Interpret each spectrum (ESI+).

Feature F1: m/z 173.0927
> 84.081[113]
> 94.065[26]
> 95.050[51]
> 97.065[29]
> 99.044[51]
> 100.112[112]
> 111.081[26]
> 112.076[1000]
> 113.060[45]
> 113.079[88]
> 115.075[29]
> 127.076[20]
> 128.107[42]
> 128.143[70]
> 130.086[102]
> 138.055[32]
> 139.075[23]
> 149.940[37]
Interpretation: C7H13N2O3+; most likely C7H12N2O3 as [M+H]+. No structure assigned. It comes off at 31 s.
Assigned peaks: 130.086: C6H12NO2+ (HNCO lost); 113.060: C6H9O2+ (CH4N2O lost); 112.076: C6H10NO+ (CH3NO2 lost); 99.044: C5H7O2+ (C2H6N2O lost); 95.050: C6H7O+ (CH6N2O2 lost); 84.081: C5H10N+ (C2H3NO3 lost)

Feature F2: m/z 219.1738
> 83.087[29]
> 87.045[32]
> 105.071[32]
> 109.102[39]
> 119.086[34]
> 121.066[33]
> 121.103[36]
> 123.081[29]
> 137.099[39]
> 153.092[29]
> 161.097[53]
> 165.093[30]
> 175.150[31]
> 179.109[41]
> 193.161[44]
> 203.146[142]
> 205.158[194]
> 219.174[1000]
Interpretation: Ion formula probably C15H23O+. It comes off at 18 s.

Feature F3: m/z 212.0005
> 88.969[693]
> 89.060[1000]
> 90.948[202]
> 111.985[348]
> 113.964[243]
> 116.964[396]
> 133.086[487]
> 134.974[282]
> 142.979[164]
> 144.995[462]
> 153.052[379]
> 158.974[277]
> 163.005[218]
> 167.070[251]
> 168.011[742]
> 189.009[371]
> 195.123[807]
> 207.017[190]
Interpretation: Reads as iron adduct ion (FeC7H10NO3+). It comes off at 34 s.

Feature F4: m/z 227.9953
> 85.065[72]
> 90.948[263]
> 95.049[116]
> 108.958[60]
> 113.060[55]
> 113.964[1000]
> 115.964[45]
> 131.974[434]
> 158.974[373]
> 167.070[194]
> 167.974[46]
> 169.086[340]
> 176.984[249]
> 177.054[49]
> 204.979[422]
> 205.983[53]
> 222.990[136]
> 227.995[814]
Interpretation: Reads as iron adduct ion (FeC7H10NO4+). It comes off at 33 s.

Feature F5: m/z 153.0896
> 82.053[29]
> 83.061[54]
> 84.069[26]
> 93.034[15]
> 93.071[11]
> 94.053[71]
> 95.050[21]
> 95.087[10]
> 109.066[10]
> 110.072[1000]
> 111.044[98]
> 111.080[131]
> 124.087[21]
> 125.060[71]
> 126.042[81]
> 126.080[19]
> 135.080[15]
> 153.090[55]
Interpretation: C9H13O2+; most likely C9H12O2 as [M+H]+. No structure assigned. It comes off at 17 s.

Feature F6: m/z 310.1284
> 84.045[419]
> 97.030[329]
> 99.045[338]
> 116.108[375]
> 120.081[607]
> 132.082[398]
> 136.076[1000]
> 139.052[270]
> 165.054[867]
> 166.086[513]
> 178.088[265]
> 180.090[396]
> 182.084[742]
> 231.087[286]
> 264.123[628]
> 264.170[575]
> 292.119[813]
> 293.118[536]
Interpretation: Ranked ion formulas (unconfirmed): C15H20NO6+, score 0.92. If right, neutral C15H19NO6, [M+H]+. Under C15H20NO6+: fragments: 292.119 C15H18NO5+, 264.123 C14H18NO4+, 231.087 C10H15O6+, 166.086 C9H12NO2+, 165.054 C9H9O3+, 136.076 C8H10NO+, 120.081 C8H10N+, 84.045 C4H6NO+. Losses from the precursor: H2O to 292.119, CH2O2 to 264.123, C5H8O4 to 178.088. It comes off at 34 s.

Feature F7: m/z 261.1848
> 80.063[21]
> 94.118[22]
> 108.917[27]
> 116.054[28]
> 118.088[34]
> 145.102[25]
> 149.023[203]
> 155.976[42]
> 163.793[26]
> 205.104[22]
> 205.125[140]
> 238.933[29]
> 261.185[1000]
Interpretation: Ion formula probably C17H25O2+. A better scan would help confirm this. It comes off at 8 s.

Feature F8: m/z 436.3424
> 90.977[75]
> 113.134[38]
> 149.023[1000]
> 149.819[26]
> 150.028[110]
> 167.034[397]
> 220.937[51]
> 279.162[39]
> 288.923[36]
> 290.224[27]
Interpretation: C26H46NO4+; most likely C26H42O4 as [M+NH4]+. No structure assigned. It comes off at 9 s.
Assigned peaks: 167.034: C8H7O4+; 149.023: C8H5O3+
Possible structures for C26H42O4 [M+NH4]+ (probability): Dinonyl phthalate, CCCCCCCCCOC(=O)c1ccccc1C(=O)OCCCCCCCCC 0.10; dinonan-2-yl benzene-1,3-dicarboxylate, CCCCCCCC(C)OC(=O)c1cccc(C(=O)OC(C)CCCCCCC)c1 0.03; Di(2,6-dimethyl-4-heptyl) phthalate, CC(C)CC(CC(C)C)OC(=O)c1ccccc1C(=O)OC(CC(C)C)CC(C)C 0.03; other 0.84

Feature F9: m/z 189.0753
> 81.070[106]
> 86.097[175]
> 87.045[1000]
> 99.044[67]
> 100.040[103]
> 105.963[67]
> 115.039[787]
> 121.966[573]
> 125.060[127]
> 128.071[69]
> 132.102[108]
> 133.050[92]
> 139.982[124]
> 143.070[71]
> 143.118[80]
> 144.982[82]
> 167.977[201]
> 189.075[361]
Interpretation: Losses from the precursor: CH2O2 + H2O to 125.060. Fragments with one fitting formula: 143.070 C7H11O3+, 128.071 C6H10NO2+, 125.060 C7H9O2+, 115.039 C5H7O3+, 99.044 C5H7O2+, 87.045 C4H7O2+, 81.070 C6H9+. It comes off at 39 s.

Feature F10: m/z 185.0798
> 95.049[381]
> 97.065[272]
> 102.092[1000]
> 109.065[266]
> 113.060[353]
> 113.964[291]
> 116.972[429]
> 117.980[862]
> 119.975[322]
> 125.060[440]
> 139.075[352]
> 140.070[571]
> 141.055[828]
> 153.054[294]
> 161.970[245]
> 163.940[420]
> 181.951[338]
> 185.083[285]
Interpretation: The ion is C9H13O4+. A better scan would help confirm this. Much of the strong signal is not assigned to this ion. It comes off at 36 s.

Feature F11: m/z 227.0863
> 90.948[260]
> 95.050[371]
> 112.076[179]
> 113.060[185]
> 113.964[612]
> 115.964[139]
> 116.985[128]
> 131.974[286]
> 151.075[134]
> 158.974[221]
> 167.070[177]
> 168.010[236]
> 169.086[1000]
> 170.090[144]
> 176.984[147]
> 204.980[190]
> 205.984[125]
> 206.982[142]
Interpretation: Fragments with one fitting formula: 113.060 C6H9O2+, 112.076 C6H10NO+, 95.050 C6H7O+. It comes off at 34 s.

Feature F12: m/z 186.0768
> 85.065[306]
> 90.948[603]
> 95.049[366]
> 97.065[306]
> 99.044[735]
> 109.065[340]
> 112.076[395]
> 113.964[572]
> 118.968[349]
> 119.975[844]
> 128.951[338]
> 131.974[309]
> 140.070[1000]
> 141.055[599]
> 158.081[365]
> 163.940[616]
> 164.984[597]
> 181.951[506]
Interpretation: Ion formula probably C8H12NO4+. It comes off at 33 s.

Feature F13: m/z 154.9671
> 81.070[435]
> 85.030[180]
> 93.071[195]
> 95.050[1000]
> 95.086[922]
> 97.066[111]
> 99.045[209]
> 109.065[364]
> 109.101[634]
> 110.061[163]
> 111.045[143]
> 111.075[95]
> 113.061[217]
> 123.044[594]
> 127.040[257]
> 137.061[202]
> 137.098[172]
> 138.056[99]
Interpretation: Unknown. It comes off at 10 s.

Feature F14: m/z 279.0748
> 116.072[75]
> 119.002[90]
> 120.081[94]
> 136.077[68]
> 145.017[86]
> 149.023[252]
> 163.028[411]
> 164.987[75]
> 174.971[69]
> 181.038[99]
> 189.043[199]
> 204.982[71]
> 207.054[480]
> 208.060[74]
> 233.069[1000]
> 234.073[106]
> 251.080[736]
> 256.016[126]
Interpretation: Losses from the precursor: CO to 251.080, CH2O2 to 233.069. Fragments with one fitting formula: 120.081 C8H10N+. It comes off at 35 s.

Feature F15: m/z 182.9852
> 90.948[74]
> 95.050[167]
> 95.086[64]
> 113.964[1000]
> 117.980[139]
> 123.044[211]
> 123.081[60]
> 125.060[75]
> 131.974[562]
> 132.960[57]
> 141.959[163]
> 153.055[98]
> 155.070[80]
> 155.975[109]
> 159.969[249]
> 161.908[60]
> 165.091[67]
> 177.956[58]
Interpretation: Reads as iron adduct ion (FeC5H7N2O2+). It comes off at 7 s.

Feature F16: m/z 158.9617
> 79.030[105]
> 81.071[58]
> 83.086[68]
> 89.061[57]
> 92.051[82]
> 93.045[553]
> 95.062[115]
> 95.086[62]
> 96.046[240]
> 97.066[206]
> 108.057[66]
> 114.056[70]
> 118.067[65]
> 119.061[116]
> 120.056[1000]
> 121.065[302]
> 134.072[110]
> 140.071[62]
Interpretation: Likely inorganic or metal-containing ion. A better scan would help confirm this. It comes off at 10 s.

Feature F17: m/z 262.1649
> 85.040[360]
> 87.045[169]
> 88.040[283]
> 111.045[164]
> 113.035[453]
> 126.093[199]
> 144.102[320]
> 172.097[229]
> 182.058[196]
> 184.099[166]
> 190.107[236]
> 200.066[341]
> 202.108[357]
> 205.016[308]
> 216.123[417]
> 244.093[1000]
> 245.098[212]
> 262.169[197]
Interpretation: The ion is C12H24NO5+. A better scan would help confirm this. It comes off at 36 s.

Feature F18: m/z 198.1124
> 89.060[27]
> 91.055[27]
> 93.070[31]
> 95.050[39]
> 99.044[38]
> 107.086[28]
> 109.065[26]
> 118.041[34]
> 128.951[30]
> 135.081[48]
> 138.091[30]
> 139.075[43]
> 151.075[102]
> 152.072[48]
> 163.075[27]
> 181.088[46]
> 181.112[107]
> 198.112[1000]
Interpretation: The ion is C10H16NO3+. It comes off at 37 s.
Assigned peaks: 198.112: C10H16NO3+ (precursor); 163.075: C10H11O2+ (H2O + NH3 lost); 151.075: C9H11O2+ (CH5NO lost); 139.075: C8H11O2+ (C2H5NO lost); 138.091: C8H12NO+ (C2H4O2 lost); 135.081: C9H11O+ (CH5NO2 lost); 118.041: C8H6O+•; 109.065: C7H9O+ (C3H7NO2 lost); 107.086: C8H11+ (C2H5NO3 lost); 99.044: C5H7O2+ (C5H9NO lost); 95.050: C6H7O+; 93.070: C7H9+; 91.055: C7H7+; 89.060: C4H9O2+

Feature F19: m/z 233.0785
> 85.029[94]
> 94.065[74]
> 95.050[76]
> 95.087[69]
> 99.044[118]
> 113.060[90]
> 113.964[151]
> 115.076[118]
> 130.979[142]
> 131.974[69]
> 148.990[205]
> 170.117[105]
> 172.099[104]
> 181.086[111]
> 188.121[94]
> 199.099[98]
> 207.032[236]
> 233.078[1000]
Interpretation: Ion formula probably C11H14NaO4+. Another ion of the same compound would help confirm this. It comes off at 37 s.

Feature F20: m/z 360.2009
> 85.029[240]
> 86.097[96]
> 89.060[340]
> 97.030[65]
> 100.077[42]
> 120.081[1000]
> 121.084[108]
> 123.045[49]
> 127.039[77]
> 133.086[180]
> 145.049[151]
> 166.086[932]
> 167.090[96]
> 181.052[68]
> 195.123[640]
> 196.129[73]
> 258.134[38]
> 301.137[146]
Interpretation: Ion formula probably C17H30NO7+. A better scan would help confirm this. It comes off at 36 s.
Assigned peaks: 195.123: C8H19O5+; 166.086: C9H12NO2+; 145.049: C6H9O4+; 127.039: C6H7O3+; 123.045: C7H7O2+; 89.060: C4H9O2+; 85.029: C4H5O2+

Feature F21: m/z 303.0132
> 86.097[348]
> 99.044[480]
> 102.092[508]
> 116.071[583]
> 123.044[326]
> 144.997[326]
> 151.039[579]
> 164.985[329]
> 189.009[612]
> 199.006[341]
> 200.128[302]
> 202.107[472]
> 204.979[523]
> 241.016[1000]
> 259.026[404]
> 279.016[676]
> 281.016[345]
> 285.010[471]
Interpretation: Fragments with one fitting formula: 102.092 C5H12NO+, 99.044 C5H7O2+, 86.097 C5H12N+. It comes off at 34 s.

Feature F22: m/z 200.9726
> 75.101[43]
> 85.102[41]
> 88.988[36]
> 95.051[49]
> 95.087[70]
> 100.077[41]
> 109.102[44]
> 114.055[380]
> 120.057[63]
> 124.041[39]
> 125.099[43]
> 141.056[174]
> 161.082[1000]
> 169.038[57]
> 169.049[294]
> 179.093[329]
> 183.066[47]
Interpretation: Likely inorganic or metal-containing ion. A better scan would help confirm this. It comes off at 9 s.

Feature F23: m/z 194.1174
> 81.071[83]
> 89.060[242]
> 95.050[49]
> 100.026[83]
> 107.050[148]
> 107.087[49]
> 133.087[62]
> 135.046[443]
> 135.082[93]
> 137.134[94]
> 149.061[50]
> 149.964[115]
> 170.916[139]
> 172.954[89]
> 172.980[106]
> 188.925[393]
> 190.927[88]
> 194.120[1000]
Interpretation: Losses from the precursor: C2H7N to 149.061. Fragments with one fitting formula: 107.050 C7H7O+, 89.060 C4H9O2+. It comes off at 6 s.

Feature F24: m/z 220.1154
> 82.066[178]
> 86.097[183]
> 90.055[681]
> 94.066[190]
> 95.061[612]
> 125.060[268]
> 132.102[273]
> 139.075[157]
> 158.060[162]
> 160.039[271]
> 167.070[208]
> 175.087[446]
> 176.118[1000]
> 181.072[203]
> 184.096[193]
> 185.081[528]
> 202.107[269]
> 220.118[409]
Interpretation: Ion formula probably C9H18NO5+. It comes off at 39 s.
Assigned peaks: 220.118: C9H18NO5+ (precursor); 202.107: C9H16NO4+ (H2O lost); 185.081: C9H13O4+ (H2O + NH3 lost); 184.096: C9H14NO3+ (2 H2O lost); 167.070: C9H11O3+ (2 H2O + NH3 lost); 139.075: C8H11O2+ (CH7NO3 lost); 132.102: C6H14NO2+ (C3H4O3 lost); 125.060: C7H9O2+ (C2H9NO3 lost); 94.066: C6H8N+; 90.055: C3H8NO2+; 86.097: C5H12N+; 82.066: C5H8N+

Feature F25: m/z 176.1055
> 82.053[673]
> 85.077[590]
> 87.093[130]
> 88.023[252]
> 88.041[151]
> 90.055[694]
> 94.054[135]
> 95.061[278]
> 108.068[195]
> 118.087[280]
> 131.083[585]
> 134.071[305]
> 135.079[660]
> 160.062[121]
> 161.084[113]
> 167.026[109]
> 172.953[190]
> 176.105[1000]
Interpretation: Fragments with one fitting formula: 134.071 C7H8N3+, 85.077 C4H9N2+. It comes off at 4 s.

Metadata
Listed for the study as a whole: Homo sapiens, environmental samples
MS platform: Orbitrap (Q-Exactive)
Preparation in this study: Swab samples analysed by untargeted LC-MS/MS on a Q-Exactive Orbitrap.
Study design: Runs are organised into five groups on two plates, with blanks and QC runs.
Sample metadata: material: swab
